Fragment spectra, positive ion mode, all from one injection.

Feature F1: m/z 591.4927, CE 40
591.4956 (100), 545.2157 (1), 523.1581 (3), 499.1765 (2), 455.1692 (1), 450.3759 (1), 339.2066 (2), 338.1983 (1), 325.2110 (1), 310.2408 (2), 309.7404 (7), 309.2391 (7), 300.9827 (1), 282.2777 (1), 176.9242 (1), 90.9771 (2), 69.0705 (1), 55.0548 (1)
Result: Small ions: 69.0705 C5H9+, 55.0548 C4H7+. Retention 596 s.

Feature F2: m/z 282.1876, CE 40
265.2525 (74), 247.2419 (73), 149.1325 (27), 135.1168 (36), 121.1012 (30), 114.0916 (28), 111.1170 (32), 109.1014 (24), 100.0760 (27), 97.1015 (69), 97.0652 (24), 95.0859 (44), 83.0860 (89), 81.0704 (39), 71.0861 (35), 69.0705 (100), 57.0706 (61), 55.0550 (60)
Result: Likely multiply charged ion. Another ion of the same compound would help confirm this. The spectrum may be mixed. Retention 598 s.

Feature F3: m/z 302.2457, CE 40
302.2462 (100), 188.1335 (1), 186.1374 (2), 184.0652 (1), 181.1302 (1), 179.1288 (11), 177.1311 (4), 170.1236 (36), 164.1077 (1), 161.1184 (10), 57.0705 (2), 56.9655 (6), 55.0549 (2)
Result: Composition C18H33NNaO+; not identified further. Another ion of the same compound would help confirm this. Retention 599 s.

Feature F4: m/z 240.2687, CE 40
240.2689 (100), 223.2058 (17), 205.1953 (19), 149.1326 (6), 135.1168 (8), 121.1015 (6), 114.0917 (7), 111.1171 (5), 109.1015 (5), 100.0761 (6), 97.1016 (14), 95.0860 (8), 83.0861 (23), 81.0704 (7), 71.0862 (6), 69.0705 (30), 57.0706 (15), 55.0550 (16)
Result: C16H34N+; most likely C16H33N as [M+H]+. No structure assigned. The spectrum may be mixed. Retention 600 s.
Annotated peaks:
240.2689 C16H34N+ (precursor)
111.1171 C8H15+ (C8H19N lost)
109.1015 C8H13+ (C8H21N lost)
97.1016 C7H13+ (C9H21N lost)
95.0860 C7H11+ (C9H23N lost)
83.0861 C6H11+ (C10H23N lost)
81.0704 C6H9+ (C10H25N lost)
71.0862 C5H11+ (C11H23N lost)
69.0705 C5H9+ (C11H25N lost)
57.0706 C4H9+ (C12H25N lost)
55.0550 C4H7+ (C12H27N lost)

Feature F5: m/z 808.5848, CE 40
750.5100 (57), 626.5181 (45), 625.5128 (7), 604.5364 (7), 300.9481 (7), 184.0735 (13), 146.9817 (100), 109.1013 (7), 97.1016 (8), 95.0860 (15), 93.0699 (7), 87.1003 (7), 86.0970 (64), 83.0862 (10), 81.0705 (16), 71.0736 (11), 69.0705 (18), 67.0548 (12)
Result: C44H84NNaO8P+; most likely C44H84NO8P as [M+Na]+. No structure assigned. Retention 601 s.
Annotated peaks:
750.5100 C40H74NNaO8P+ (C4H10 lost)
146.9817 C2H5NaO4P+
109.1013 C8H13+
97.1016 C7H13+
95.0860 C7H11+
93.0699 C7H9+
86.0970 C5H12N+
83.0862 C6H11+
81.0705 C6H9+
69.0705 C5H9+
67.0548 C5H7+

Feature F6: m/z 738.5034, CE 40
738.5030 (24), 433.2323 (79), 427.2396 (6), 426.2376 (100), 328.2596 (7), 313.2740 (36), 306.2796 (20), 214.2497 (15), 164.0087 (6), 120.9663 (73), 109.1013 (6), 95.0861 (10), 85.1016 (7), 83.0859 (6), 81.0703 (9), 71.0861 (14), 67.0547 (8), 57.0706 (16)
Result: C39H74NNaO8P+; most likely C39H74NO8P as [M+Na]+. No structure assigned. Retention 601 s.
Chance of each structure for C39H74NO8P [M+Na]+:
LNAPE 16:0/N-18:2, CCCCCC=CCC=CCCCCCCCC(=O)NCCOP(=O)(O)OCC(O)COC(=O)CCCCCCCCCCCCCCC: 0.30
CCCCCC=CCC=CCCCCCCCC(=O)NCCOP(=O)(O)OCC(COCCCCCCCCCCC(C)C)OC(=O)CC: 0.14
CCCCCC=CCC=CCCCCCCCC(=O)NCCOP(=O)(O)OCC(COCCCCCCCCCCCCCC)OC(C)=O: 0.04
something else: 0.52
Annotated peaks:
738.5030 C39H74NNaO8P+ (precursor)
433.2323 C19H39NaO7P+
426.2376 C20H38NNaO5P+
313.2740 C19H37O3+
306.2796 C20H36NO+
164.0087 C2H8NNaO4P+
109.1013 C8H13+
95.0861 C7H11+
85.1016 C6H13+
83.0859 C6H11+
81.0703 C6H9+
71.0861 C5H11+
67.0547 C5H7+
57.0706 C4H9+

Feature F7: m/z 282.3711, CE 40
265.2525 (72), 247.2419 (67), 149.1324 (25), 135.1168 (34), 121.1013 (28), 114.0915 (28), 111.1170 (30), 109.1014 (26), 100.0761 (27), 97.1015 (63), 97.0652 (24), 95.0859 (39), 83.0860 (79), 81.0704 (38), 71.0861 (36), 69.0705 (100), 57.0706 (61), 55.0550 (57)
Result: Small ions: 81.0704 C6H9+, 71.0861 C5H11+, 69.0705 C5H9+, 57.0706 C4H9+, 55.0550 C4H7+. The spectrum may be mixed. Retention 597 s.

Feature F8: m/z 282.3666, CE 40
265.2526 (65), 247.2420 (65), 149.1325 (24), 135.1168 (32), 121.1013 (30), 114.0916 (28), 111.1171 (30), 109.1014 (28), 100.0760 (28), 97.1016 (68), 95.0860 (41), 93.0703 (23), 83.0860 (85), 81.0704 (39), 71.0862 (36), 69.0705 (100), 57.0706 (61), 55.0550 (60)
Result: Small ions: 81.0704 C6H9+, 71.0862 C5H11+, 69.0705 C5H9+, 57.0706 C4H9+, 55.0550 C4H7+. The spectrum may be mixed. Retention 596 s.

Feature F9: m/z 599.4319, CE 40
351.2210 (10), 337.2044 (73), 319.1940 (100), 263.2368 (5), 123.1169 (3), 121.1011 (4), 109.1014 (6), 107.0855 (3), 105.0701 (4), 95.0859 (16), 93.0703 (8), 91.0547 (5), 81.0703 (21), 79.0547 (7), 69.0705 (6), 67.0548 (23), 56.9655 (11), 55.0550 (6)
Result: Small ions: 109.1014 C8H13+, 95.0859 C7H11+, 93.0703 C7H9+, 81.0703 C6H9+, 79.0547 C6H7+, 69.0705 C5H9+, 67.0548 C5H7+, 55.0550 C4H7+. Candidate ion formulas, none certain: C38H55N4O2+ 0.09. Retention 602 s.

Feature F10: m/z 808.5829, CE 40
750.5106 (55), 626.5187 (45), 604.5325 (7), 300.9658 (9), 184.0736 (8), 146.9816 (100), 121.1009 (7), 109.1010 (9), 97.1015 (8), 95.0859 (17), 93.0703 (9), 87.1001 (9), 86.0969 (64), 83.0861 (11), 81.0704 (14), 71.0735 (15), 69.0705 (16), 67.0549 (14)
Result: C44H84NNaO8P+; most likely C44H84NO8P as [M+Na]+. No structure assigned. Class: Glycerophospholipids. Retention 602 s.
Annotated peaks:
604.5325 C38H70NO4+
146.9816 C2H5NaO4P+
121.1009 C9H13+
109.1010 C8H13+
97.1015 C7H13+
95.0859 C7H11+
93.0703 C7H9+
86.0969 C5H12N+
83.0861 C6H11+
81.0704 C6H9+
69.0705 C5H9+
67.0549 C5H7+

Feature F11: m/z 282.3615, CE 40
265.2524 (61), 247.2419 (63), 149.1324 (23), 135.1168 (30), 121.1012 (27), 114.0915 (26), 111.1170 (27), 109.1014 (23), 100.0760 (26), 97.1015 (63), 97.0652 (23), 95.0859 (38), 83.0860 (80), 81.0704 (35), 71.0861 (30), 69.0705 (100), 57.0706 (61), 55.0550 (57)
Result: Small ions: 81.0704 C6H9+, 71.0861 C5H11+, 69.0705 C5H9+, 57.0706 C4H9+, 55.0550 C4H7+. The spectrum may be mixed. Retention 597 s.

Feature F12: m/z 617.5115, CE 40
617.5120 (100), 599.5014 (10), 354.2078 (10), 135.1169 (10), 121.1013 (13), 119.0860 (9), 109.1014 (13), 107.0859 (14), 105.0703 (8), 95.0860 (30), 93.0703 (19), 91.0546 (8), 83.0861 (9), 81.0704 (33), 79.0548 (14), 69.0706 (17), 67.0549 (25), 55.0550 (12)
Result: Tentative composition C39H69O5+. Retention 596 s.
Annotated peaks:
617.5120 C39H69O5+ (precursor)
135.1169 C10H15+
121.1013 C9H13+
119.0860 C9H11+
109.1014 C8H13+
107.0859 C8H11+
105.0703 C8H9+
95.0860 C7H11+
93.0703 C7H9+
91.0546 C7H7+
83.0861 C6H11+
81.0704 C6H9+
79.0548 C6H7+
69.0706 C5H9+
67.0549 C5H7+
55.0550 C4H7+

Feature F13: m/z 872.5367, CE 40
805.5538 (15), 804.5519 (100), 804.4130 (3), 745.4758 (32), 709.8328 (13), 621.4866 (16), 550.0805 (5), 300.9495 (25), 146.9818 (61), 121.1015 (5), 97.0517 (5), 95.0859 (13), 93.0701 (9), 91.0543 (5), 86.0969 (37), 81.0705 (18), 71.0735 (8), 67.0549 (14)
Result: Small ions: 95.0859 C7H11+, 93.0701 C7H9+, 86.0969 C5H12N+, 81.0705 C6H9+, 67.0549 C5H7+. Often a marker: 86.0969 (leucine or isoleucine immonium); isomers are possible. Retention 602 s.

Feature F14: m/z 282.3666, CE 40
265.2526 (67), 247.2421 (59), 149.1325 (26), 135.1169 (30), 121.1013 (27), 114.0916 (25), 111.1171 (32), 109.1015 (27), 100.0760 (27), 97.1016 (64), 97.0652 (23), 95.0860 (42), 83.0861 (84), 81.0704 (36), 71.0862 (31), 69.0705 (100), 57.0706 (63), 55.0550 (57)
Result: Small ions: 81.0704 C6H9+, 71.0862 C5H11+, 69.0705 C5H9+, 57.0706 C4H9+, 55.0550 C4H7+. The spectrum may be mixed. Retention 598 s.

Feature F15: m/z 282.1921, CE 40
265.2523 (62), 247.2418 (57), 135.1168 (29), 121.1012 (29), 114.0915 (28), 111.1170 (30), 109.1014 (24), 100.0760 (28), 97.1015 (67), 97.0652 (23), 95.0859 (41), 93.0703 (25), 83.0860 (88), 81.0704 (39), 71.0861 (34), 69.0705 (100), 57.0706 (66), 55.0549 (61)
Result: Small ions: 135.1168 C10H15+, 81.0704 C6H9+, 71.0861 C5H11+, 69.0705 C5H9+, 57.0706 C4H9+, 55.0549 C4H7+. Candidate ion formulas, none certain: C12H28NO6+ 0.33. The spectrum may be mixed. Retention 597 s.

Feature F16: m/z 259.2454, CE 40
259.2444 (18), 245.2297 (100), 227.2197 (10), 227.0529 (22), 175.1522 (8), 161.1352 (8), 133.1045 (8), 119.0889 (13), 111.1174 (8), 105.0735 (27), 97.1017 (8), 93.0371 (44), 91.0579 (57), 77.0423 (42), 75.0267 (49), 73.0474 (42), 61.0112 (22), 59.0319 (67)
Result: Unassigned. Retention 601 s.

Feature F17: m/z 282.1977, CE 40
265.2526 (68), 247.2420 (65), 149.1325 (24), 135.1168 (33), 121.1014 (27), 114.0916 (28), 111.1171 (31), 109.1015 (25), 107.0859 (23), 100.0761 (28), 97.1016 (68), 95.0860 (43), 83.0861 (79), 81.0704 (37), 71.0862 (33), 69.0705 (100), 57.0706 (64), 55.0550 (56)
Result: Small ions: 149.1325 C11H17+, 135.1168 C10H15+, 121.1014 C9H13+, 111.1171 C8H15+, 109.1015 C8H13+, 107.0859 C8H11+, 97.1016 C7H13+, 95.0860 C7H11+, 83.0861 C6H11+, 81.0704 C6H9+, 71.0862 C5H11+, 69.0705 C5H9+, 57.0706 C4H9+, 55.0550 C4H7+. The spectrum may be mixed. Retention 597 s.

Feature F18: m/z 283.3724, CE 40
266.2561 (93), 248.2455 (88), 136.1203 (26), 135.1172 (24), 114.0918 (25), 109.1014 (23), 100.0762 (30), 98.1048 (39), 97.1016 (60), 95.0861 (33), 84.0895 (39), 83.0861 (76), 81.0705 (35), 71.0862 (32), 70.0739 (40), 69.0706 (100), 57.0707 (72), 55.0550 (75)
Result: Small ions: 83.0861 C6H11+, 81.0705 C6H9+, 71.0862 C5H11+, 69.0706 C5H9+, 57.0707 C4H9+, 55.0550 C4H7+. Retention 597 s.

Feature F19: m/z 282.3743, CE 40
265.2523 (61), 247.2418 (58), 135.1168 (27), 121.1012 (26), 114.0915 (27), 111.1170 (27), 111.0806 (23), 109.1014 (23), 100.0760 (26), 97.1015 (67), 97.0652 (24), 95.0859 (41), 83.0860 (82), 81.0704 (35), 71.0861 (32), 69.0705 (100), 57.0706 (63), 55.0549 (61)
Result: Small ions: 81.0704 C6H9+, 71.0861 C5H11+, 69.0705 C5H9+, 57.0706 C4H9+, 55.0549 C4H7+. The spectrum may be mixed. Retention 598 s.

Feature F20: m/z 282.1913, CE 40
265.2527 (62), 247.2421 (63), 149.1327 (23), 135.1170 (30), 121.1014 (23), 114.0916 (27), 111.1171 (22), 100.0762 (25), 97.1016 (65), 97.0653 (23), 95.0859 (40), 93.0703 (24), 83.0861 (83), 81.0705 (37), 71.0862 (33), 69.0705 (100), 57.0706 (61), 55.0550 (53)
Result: Tentative composition C12H28NO6+. This spectrum alone may not be enough to confirm it. The spectrum may be mixed. Retention 600 s.
Annotated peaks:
149.1327 C11H17+ (CH11NO6 lost)
135.1170 C10H15+ (C2H13NO6 lost)
121.1014 C9H13+ (C3H15NO6 lost)
111.1171 C8H15+ (C4H13NO6 lost)
97.1016 C7H13+ (C5H15NO6 lost)
97.0653 C6H9O+ (C6H19NO5 lost)
95.0859 C7H11+ (C5H17NO6 lost)
93.0703 C7H9+ (C5H19NO6 lost)
83.0861 C6H11+ (C6H17NO6 lost)
81.0705 C6H9+
71.0862 C5H11+
69.0705 C5H9+
57.0706 C4H9+
55.0550 C4H7+

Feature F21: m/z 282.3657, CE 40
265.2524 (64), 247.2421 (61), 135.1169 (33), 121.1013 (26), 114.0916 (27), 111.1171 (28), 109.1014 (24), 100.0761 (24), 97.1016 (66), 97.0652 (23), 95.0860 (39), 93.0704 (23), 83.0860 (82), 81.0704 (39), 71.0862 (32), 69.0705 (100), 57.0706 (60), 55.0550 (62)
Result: Small ions: 81.0704 C6H9+, 71.0862 C5H11+, 69.0705 C5H9+, 57.0706 C4H9+, 55.0550 C4H7+. The spectrum may be mixed. Retention 597 s.

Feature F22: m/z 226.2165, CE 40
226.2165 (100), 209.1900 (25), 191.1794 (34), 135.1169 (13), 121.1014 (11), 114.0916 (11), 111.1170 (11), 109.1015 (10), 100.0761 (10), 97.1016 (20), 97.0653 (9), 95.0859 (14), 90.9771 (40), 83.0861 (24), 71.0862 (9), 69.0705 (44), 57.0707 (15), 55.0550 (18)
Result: A weak lead: FA 14:1 amide, C14H27NO, [M+H]+. Retention 598 s.
Annotated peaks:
226.2165 C14H28NO+ (precursor)
209.1900 C14H25O+ (NH3 lost)
191.1794 C14H23+ (H2O + NH3 lost)
121.1014 C9H13+ (C5H15NO lost)
114.0916 C6H12NO+ (C8H16 lost)
111.1170 C8H15+ (C6H13NO lost)
109.1015 C8H13+ (C6H15NO lost)
100.0761 C5H10NO+ (C9H18 lost)
97.1016 C7H13+ (C7H15NO lost)
97.0653 C6H9O+ (C8H19N lost)
95.0859 C7H11+ (C7H17NO lost)
83.0861 C6H11+ (C8H17NO lost)
71.0862 C5H11+ (C9H17NO lost)
69.0705 C5H9+ (C9H19NO lost)
57.0707 C4H9+ (C10H19NO lost)
55.0550 C4H7+ (C10H21NO lost)

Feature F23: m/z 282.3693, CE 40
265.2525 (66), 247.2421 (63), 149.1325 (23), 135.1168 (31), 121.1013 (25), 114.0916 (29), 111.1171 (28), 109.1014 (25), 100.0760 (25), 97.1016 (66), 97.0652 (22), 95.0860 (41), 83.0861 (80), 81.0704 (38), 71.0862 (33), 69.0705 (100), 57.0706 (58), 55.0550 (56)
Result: Small ions: 81.0704 C6H9+, 71.0862 C5H11+, 69.0705 C5H9+, 57.0706 C4H9+, 55.0550 C4H7+. The spectrum may be mixed. Retention 597 s.

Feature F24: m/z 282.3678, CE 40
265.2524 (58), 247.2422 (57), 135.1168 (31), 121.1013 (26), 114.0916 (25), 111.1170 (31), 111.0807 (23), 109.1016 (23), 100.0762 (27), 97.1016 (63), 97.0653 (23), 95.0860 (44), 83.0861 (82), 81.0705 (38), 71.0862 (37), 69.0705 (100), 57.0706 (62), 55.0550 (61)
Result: Small ions: 81.0705 C6H9+, 71.0862 C5H11+, 69.0705 C5H9+, 57.0706 C4H9+, 55.0550 C4H7+. The spectrum may be mixed. Retention 601 s.

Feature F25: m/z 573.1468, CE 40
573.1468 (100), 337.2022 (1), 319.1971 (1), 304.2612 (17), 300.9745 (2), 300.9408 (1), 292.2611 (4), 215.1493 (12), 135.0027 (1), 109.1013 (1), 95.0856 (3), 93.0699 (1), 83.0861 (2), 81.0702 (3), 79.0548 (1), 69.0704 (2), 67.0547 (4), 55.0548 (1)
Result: Small ions: 109.1013 C8H13+, 95.0856 C7H11+, 93.0699 C7H9+, 83.0861 C6H11+, 81.0702 C6H9+, 79.0548 C6H7+, 69.0704 C5H9+, 67.0547 C5H7+, 55.0548 C4H7+. Retention 602 s.

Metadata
Organism or sample type: Triticum aestivum
Mass spectrometer: Thermo Q Exactive HF-X Orbitrap
Method: positive polarity, C18
Strain: Zhengmai 7698
Material: grain
Extract: 80% methanol
This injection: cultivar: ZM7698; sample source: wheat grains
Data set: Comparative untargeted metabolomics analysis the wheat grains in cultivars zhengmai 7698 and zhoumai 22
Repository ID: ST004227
